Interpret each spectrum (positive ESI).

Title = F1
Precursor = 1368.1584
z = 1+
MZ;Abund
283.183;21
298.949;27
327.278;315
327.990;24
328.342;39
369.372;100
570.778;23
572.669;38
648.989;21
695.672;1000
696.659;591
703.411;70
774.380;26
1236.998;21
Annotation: Ion formula probably C94H152NaO4+. This ion alone may not settle the call. Some main peaks are unassigned, so the spectrum may be mixed. RT 2478 s.

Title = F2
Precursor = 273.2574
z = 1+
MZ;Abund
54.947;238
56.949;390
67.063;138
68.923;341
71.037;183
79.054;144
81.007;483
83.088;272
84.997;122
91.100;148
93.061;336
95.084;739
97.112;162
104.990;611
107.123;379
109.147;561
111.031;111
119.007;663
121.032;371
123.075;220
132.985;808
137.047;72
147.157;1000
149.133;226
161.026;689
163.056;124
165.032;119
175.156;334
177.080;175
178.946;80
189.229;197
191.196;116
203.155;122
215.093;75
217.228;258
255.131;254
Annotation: The ion is C20H33+. A better scan would help confirm this. Some main peaks are unassigned, so the spectrum may be mixed. RT 2479 s.

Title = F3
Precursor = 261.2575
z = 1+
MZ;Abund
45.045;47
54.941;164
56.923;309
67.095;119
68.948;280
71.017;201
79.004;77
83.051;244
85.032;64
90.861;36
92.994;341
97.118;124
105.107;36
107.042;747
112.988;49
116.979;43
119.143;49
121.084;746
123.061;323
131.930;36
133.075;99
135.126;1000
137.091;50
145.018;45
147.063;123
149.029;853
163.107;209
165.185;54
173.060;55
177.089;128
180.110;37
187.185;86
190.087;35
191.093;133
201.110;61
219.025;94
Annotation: No confident formula. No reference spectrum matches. RT 2480 s.

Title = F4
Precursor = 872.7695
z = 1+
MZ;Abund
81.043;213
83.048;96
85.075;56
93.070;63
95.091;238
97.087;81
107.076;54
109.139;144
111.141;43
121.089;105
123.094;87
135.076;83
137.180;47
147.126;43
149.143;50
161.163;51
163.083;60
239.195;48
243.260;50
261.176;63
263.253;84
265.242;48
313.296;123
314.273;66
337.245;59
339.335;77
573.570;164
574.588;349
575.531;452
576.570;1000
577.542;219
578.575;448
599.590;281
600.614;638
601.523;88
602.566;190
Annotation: Ion formula probably C55H102NO6+. RT 2480 s.

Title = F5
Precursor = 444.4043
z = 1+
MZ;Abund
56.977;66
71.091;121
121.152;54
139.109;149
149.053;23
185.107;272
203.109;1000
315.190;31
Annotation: Ion formula probably C26H54NO4+. A better scan would help confirm this. Some main peaks are unassigned, so the spectrum may be mixed. RT 2480 s.

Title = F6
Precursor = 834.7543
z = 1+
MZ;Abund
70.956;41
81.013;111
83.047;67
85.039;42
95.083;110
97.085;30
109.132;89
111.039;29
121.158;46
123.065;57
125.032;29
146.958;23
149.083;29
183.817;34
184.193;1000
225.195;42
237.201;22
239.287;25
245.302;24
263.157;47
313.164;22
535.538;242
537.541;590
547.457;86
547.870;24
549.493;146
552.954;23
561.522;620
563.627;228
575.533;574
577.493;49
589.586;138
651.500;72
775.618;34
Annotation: Ion formula probably C52H100NO6+. Some main peaks are unassigned, so the spectrum may be mixed. RT 2480 s.

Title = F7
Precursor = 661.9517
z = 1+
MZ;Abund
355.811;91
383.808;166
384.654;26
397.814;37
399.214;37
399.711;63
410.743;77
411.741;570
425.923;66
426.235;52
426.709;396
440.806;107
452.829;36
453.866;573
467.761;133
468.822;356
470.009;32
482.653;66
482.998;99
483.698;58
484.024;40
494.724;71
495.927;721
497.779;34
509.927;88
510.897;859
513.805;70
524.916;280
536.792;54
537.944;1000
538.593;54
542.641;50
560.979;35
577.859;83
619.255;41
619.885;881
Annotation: Reads as inorganic or metal-containing ion. RT 2480 s.

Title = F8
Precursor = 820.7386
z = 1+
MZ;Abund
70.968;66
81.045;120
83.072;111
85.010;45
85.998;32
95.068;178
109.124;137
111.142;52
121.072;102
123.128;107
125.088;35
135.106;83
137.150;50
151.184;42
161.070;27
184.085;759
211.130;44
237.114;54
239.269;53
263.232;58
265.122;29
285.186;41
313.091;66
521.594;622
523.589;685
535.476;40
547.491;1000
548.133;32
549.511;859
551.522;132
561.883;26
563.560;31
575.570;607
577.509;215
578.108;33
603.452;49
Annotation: Ion formula probably C51H98NO6+. RT 2481 s.

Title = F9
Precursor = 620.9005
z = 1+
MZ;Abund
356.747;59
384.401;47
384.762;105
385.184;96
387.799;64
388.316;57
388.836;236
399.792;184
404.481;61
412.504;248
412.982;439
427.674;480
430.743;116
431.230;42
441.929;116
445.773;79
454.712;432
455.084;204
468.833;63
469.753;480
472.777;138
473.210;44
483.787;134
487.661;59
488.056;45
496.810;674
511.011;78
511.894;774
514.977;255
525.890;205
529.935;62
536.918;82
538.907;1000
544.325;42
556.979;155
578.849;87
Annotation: Reads as inorganic or metal-containing ion. RT 2481 s.

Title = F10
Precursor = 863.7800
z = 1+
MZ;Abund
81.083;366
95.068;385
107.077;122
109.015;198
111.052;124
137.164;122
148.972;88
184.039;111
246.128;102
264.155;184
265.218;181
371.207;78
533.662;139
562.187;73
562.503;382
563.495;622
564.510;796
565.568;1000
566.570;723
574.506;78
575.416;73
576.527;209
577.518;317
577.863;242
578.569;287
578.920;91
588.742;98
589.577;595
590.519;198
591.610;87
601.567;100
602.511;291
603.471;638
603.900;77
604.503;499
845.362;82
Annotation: Ion formula probably C53H103N2O6+. This ion alone may not settle the call. RT 2481 s.

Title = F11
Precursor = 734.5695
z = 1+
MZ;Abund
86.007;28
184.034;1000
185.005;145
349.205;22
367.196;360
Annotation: Ion formula probably C40H81NO8P+. A better scan would help confirm this. RT 2481 s.

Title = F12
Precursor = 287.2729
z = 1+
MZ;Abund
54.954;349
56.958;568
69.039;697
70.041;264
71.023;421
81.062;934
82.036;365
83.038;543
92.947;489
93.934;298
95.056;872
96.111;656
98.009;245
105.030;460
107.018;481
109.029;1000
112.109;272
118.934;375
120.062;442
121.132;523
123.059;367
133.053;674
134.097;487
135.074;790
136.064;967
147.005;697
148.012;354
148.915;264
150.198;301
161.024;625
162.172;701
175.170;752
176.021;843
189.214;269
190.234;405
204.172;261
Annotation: The ion is C21H35+. A better scan would help confirm this. Some main peaks are unassigned, so the spectrum may be mixed. RT 2481 s.

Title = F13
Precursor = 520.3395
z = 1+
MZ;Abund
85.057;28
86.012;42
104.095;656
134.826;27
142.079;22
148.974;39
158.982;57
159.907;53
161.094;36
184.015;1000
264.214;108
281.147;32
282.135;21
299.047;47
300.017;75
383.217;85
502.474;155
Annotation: Tentatively the lipid LPC 18:2 (C26H50NO7P, [M+H]+). A better scan would help confirm this. RT 2481 s.
Peak formulas, by exact mass: 184.015 = C7H7NO3P+; 383.217 = C17H36O7P+ (loss of C9H15N)

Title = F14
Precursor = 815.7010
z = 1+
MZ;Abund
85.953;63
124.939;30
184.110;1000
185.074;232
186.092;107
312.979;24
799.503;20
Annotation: Likely the lipid SM 42:1;O2 (C47H96N2O6P, [M]+). RT 2481 s.
Peak formulas, by exact mass: 184.110 = C6H19NO3P+

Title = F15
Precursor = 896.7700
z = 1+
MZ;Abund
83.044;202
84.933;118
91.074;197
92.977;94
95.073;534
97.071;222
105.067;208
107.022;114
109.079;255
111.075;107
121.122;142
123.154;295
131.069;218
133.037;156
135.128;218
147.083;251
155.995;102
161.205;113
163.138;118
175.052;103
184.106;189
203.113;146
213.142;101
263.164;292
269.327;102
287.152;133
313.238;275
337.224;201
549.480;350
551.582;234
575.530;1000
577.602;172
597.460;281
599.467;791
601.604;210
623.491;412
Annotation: Ion formula probably C57H102NO6+. RT 2482 s.

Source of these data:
Organism or sample type: Homo sapiens
MS platform: Orbitrap Eclipse
Study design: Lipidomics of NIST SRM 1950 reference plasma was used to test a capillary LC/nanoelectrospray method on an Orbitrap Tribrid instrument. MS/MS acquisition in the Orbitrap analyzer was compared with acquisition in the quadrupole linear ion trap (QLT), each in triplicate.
Method: MS/MS in quadrupole linear ion trap
Material: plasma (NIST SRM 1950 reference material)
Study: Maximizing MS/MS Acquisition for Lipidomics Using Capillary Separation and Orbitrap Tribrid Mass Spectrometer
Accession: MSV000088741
